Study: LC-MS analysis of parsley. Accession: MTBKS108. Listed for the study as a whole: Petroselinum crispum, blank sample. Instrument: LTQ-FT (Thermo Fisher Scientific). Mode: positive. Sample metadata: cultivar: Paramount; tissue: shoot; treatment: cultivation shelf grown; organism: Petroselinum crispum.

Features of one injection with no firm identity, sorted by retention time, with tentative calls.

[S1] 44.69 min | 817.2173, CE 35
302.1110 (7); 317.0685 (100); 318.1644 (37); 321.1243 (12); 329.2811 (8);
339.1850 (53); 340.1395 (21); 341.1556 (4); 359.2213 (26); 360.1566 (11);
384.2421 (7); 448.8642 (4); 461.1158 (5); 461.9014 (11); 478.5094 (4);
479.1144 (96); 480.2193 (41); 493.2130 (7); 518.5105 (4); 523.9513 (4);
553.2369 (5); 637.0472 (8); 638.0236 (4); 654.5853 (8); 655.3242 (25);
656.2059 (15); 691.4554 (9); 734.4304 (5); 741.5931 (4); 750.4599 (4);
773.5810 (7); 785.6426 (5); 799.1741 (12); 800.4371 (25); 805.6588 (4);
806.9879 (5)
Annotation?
Tentative composition C38H41O20+. This scan alone may not settle the call.

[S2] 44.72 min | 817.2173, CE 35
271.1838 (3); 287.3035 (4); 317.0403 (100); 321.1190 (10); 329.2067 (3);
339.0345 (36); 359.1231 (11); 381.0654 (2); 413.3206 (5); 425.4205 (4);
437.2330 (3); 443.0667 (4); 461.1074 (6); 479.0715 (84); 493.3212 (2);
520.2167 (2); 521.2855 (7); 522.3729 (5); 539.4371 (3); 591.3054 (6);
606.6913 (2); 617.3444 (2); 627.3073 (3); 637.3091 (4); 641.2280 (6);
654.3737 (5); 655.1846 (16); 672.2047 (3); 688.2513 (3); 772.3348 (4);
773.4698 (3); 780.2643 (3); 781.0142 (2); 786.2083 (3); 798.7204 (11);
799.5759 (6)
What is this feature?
Tentative composition C38H41O20+. This scan alone may not settle the call.

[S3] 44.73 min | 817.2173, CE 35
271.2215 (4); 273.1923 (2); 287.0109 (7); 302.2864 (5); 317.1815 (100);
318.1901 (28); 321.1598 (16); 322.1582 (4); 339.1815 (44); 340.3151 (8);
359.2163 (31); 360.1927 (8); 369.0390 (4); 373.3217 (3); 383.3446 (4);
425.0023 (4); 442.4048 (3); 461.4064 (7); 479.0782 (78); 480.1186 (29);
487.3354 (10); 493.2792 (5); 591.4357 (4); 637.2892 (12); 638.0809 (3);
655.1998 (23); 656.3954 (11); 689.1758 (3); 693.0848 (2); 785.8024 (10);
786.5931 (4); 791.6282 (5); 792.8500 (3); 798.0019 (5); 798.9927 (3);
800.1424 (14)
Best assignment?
Tentative composition C38H41O20+. This scan alone may not settle the call. Much of the strong signal is not assigned to this ion.

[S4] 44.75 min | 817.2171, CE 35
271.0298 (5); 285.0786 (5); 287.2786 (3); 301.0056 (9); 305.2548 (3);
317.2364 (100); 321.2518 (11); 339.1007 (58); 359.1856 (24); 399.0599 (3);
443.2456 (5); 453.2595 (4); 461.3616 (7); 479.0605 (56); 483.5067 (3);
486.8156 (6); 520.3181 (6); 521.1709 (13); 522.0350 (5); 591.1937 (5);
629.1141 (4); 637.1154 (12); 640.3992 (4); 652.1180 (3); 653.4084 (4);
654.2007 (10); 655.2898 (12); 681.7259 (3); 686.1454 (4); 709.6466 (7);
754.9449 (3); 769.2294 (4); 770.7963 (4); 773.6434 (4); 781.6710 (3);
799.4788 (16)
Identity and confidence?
Tentative composition C38H41O20+. This scan alone may not settle the call.

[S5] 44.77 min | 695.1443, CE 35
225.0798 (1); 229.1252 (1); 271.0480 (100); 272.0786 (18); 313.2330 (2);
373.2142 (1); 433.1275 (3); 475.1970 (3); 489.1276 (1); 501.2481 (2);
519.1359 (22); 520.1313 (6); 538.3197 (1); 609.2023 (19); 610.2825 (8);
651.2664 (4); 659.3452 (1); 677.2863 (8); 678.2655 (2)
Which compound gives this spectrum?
Formula: undetermined. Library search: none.

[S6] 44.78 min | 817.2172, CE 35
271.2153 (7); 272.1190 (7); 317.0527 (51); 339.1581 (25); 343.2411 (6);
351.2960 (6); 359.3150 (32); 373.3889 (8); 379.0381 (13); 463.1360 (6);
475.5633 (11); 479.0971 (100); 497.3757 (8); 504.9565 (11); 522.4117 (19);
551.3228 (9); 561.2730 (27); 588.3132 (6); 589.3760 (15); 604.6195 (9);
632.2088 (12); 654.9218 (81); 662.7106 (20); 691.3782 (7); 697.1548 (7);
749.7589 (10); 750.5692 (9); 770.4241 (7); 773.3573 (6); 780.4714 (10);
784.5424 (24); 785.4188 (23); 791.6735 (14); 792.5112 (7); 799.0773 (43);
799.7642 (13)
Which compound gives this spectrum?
Tentative composition C38H41O20+. This scan alone may not settle the call. Much of the strong signal is not assigned to this ion.

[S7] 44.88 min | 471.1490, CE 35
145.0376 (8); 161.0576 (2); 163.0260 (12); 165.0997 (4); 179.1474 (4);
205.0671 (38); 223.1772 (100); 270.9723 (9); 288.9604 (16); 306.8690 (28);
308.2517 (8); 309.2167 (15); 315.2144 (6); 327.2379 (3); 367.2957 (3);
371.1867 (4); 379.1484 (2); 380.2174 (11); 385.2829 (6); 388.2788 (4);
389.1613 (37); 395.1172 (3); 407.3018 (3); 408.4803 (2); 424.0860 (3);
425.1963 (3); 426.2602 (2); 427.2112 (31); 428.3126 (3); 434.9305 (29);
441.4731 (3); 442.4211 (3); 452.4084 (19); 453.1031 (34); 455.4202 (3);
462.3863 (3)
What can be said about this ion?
Tentative composition C21H27O12+. The call may need more than this one scan. Much of the strong signal is not assigned to this ion.

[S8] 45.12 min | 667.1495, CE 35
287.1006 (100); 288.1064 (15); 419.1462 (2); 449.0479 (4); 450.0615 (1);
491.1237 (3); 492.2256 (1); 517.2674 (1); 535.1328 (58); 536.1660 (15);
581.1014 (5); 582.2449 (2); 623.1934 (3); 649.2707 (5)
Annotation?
Formula candidates: C23H32N4O17P+, score 0.27. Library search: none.

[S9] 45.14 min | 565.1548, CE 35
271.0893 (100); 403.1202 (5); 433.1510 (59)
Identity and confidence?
Tentative composition C26H29O14+. This scan alone may not settle the call. Much of the strong signal is not assigned to this ion.

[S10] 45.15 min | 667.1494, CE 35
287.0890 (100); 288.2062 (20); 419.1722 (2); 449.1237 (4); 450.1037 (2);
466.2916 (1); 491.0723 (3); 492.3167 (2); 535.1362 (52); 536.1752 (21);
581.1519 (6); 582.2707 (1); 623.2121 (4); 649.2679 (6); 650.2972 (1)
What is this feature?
Formula candidates: C23H32N4O17P+, score 0.12. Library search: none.

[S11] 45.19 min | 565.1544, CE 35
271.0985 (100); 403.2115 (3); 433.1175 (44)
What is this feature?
Tentative composition C26H29O14+. This scan alone may not settle the call.

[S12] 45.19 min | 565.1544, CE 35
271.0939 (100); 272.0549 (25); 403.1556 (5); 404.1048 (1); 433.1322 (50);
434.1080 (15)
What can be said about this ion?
Tentative composition C26H29O14+. This scan alone may not settle the call.

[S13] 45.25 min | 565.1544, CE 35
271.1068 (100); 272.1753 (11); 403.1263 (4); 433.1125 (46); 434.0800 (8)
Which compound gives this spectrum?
Tentative composition C26H29O14+. This scan alone may not settle the call. Much of the strong signal is not assigned to this ion.

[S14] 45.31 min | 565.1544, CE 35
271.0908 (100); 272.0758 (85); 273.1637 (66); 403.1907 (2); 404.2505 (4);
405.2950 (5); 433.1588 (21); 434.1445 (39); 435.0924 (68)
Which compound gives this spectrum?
Tentative composition C26H29O14+. This scan alone may not settle the call.

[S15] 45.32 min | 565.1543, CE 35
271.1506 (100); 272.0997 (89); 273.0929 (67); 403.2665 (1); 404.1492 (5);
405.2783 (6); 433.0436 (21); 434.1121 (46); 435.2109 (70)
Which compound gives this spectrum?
Tentative composition C26H29O14+. This scan alone may not settle the call. Much of the strong signal is not assigned to this ion.

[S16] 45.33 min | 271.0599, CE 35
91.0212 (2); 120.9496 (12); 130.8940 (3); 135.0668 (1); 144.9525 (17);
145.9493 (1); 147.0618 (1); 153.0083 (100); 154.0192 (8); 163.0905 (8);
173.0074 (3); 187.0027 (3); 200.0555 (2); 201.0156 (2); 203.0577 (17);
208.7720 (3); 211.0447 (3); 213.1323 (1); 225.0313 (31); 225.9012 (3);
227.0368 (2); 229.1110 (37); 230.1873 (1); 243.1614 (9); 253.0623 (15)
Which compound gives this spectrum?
Tentative composition C15H11O5+. This scan alone may not settle the call. Much of the strong signal is not assigned to this ion.
